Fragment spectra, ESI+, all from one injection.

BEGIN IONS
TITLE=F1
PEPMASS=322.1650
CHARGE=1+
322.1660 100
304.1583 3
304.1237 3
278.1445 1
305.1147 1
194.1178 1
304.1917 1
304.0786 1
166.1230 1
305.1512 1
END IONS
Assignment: By mass alone: 166.1230 C10H16NO+. Eluted at 0.7 min.

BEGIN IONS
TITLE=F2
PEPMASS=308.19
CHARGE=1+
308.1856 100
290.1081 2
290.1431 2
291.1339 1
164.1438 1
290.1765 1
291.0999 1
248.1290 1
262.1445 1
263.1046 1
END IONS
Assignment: By mass alone: 164.1438 C11H18N+. Eluted at 0.7 min.

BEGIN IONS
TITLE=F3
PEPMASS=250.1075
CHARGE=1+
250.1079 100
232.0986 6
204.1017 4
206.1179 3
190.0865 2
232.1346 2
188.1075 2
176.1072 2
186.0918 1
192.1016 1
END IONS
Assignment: No annotation. Eluted at 1.0 min.

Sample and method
Source given for the study: environmental samples
Mass spectrometer: Q Exactive
Sample: material: seawater dissolved organic matter; latitude and longitude as deposited: 34.85 N, 121.44 W; method: C18 reverse phase, positive ESI, Q Exactive; extract: PPL solid-phase extraction, methanol elution
Dataset: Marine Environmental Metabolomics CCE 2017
